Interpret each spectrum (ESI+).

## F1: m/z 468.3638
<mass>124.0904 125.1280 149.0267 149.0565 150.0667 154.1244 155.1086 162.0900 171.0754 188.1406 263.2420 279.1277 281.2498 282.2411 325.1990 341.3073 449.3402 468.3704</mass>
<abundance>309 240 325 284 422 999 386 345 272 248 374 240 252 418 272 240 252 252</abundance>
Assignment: Low-mass fragments fit 155.1086 C9H15O2+, 154.1244 C9H16NO+. No confident formula. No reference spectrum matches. Eluted at 7.5 min.

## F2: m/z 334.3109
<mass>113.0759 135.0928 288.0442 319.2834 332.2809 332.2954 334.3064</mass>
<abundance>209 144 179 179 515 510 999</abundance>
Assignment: Ion formula probably C20H41NNaO+. Another ion of the same compound would help confirm this. Eluted at 8.0 min.

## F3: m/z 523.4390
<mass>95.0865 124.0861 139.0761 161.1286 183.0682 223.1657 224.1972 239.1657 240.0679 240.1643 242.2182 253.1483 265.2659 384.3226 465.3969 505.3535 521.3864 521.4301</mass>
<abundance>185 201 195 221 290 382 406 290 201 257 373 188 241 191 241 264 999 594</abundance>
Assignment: Low-mass fragments fit 95.0865 C7H11+. No confident formula. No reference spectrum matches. Eluted at 8.6 min.

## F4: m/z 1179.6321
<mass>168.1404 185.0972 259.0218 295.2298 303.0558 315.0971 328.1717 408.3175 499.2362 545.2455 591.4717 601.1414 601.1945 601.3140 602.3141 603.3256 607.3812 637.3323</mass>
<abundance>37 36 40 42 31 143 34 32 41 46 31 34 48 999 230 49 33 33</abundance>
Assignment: Ion formula probably C56H102NaO20P2+. Another ion of the same compound would help confirm this. Much of the strong signal is not assigned to this ion. Eluted at 7.5 min.

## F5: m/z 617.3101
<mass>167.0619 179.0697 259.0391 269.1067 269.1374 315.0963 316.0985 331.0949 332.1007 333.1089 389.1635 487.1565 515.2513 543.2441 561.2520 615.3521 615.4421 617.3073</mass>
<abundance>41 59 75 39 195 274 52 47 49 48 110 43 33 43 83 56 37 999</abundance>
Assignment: Neutral losses: C4H8 to 561.2520. No confident formula. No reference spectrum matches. Eluted at 7.6 min.

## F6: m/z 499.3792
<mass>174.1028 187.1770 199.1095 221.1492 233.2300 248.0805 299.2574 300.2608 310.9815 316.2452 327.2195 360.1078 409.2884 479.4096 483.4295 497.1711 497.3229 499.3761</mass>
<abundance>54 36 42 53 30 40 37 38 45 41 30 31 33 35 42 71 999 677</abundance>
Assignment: Ion formula probably C30H52NaO4+. Another ion of the same compound would help confirm this. Eluted at 8.8 min.

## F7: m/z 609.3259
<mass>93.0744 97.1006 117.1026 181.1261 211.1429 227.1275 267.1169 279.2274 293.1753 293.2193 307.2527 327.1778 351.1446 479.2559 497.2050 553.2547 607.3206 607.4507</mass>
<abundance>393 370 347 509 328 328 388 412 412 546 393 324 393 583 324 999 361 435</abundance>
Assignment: Low-mass fragments fit 117.1026 C5H13N2O+, 97.1006 C7H13+. No confident formula. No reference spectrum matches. Eluted at 7.9 min.

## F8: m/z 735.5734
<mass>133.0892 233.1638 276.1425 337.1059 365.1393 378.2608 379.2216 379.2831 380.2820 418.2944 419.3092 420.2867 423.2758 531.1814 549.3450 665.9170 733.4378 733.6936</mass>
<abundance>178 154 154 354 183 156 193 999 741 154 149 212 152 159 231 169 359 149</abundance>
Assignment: Ion formula probably C42H80NaO8+. A better scan would help confirm this. Eluted at 7.4 min.

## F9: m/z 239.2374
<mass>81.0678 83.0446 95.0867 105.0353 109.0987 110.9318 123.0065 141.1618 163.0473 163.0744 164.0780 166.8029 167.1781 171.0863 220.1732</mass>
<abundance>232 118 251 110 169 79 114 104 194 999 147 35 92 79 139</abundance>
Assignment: Ion formula probably C16H31O+. May be an in-source fragment. Much of the strong signal is not assigned to this ion. Eluted at 7.2 min.

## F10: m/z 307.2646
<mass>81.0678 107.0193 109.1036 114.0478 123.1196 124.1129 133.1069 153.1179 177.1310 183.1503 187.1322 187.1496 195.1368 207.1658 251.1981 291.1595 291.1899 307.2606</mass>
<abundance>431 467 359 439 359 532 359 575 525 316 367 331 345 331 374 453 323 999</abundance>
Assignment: Ion formula probably C20H35O2+. A better scan would help confirm this. Much of the strong signal is not assigned to this ion. Eluted at 7.6 min.

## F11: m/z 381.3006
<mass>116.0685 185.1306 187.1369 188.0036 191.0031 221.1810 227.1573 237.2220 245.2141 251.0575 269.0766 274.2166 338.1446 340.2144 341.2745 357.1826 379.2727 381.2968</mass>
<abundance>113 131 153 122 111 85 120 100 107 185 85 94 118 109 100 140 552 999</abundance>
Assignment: Composition C21H42NaO4+; not identified further. Another ion of the same compound would help confirm this. Much of the strong signal is not assigned to this ion. Eluted at 7.8 min.

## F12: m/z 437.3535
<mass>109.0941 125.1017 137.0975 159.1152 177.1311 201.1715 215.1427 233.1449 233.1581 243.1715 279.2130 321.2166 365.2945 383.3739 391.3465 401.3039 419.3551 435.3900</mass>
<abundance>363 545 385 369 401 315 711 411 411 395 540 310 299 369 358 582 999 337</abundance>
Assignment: Neutral losses: CH2O2 to 391.3465. No confident formula. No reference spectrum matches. Eluted at 8.4 min.

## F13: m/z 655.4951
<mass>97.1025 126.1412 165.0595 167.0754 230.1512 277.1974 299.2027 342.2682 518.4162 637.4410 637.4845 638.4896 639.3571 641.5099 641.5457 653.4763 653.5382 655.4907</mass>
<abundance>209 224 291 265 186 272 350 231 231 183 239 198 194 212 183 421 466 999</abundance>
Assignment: Neutral losses: H2O to 637.4845. Low-mass fragments fit 97.1025 C7H13+. No confident formula. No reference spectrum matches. Eluted at 9.0 min.

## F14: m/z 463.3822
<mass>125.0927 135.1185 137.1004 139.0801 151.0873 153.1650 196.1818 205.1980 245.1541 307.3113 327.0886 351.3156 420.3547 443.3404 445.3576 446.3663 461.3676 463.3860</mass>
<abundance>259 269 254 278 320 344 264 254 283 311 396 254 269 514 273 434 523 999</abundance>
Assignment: Low-mass fragments fit 153.1650 C11H21+, 135.1185 C10H15+. No confident formula. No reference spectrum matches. Eluted at 8.6 min.

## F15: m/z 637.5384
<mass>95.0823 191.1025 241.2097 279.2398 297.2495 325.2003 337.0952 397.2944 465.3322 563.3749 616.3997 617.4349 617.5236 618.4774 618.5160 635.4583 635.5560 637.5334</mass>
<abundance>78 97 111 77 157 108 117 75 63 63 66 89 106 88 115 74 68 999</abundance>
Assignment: Ion formula probably C39H73O6+. Another ion of the same compound would help confirm this. Eluted at 9.7 min.

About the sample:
Organism or sample type: Homo sapiens
Acquired on: maXis
Study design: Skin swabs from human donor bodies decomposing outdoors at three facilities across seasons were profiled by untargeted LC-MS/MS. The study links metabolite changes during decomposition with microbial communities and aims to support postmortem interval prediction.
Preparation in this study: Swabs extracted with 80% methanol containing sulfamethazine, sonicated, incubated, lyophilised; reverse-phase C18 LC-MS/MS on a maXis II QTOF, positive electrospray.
Run details: method: reverse phase C18, positive ESI, maXis II; clinical group: deceased; treatment: decomposition of donor body outdoors; extract: 80% methanol; material: skin swab
Project: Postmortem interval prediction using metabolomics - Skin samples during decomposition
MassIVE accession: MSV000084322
